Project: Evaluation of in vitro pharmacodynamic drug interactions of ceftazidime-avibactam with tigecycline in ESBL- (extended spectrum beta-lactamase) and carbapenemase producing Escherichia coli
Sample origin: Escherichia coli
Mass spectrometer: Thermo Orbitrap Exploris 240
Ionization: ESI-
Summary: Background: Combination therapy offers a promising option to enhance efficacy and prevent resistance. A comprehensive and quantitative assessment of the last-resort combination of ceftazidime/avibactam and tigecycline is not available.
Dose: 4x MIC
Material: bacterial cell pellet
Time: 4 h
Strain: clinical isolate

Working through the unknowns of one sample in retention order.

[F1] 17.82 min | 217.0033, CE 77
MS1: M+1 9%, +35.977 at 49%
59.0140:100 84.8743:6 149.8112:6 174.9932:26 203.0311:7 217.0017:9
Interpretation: Precursor loses C2H2O to 174.9932. Formula candidates: C4H11O6P2-, score 0.30.

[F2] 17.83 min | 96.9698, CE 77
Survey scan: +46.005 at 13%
46.0594:9 78.9593:100[CClO2- loss of H2O] 96.9697:21[CH2ClO3- precursor]
Interpretation: Ion formula probably CH2ClO3-. This scan alone may not settle the call.
Structure candidates for CH3ClO3 [M-H]-, most likely first: chloromethanetriol, OC(O)(O)Cl 0.18; something else 0.82

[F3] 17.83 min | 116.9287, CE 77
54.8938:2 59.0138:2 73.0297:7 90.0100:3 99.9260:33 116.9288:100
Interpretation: No annotation.

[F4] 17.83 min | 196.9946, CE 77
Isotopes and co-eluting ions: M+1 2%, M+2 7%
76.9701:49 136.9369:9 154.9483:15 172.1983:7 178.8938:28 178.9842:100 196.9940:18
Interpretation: Reads as inorganic or metal-containing ion.

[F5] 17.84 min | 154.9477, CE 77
59.0140:9[C2H3O2- loss of O2S2] 76.9704:32[CHO2S- loss of CH2O2S] 78.9610:8 154.9478:100[C2H3O4S2- precursor]
Interpretation: Ion formula C2H3O4S2-; adduct and structure open. This scan alone may not settle the call. The spectrum may be mixed.

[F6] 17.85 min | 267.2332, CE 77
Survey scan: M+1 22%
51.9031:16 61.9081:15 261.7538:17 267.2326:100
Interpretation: Ion formula probably C17H31O2-.

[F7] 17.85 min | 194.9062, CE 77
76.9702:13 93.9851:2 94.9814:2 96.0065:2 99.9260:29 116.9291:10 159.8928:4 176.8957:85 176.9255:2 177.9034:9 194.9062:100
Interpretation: Reads as inorganic or metal-containing ion.

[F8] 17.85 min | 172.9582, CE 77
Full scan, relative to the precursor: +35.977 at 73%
76.9702:30[CHO2S- loss of CH4O3S] 136.9370:4[C2HO3S2- loss of 2 H2O] 154.9478:100[C2H3O4S2- loss of H2O] 172.9590:5[C2H5O5S2- precursor]
Interpretation: Ion formula probably C2H5O5S2-. This scan alone may not settle the call.

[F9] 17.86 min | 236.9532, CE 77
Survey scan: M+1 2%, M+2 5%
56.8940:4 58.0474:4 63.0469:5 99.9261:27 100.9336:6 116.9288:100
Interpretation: Reads as inorganic or metal-containing ion. This scan alone may not settle the call.

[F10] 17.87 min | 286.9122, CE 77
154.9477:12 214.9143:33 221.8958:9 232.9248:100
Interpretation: Reads as inorganic or metal-containing ion. This scan alone may not settle the call.

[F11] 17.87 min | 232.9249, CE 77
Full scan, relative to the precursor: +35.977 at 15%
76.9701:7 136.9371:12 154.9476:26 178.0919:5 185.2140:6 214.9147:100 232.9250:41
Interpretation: Reads as inorganic or metal-containing ion.

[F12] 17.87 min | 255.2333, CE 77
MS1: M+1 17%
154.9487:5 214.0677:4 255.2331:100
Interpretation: Ion formula C16H31O2-; adduct and structure open. This scan alone may not settle the call.

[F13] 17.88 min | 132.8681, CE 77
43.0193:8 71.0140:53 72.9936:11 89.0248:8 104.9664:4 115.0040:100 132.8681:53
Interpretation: Not annotated. The spectrum may be mixed.

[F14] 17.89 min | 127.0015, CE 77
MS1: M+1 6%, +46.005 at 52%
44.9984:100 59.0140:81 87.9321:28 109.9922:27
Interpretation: Probably not a sample metabolite as such: salt cluster ion, C3H4O4Na-. This scan alone may not settle the call.

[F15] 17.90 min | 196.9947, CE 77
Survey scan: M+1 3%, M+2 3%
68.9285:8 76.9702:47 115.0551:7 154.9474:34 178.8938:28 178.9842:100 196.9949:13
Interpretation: Reads as inorganic or metal-containing ion.
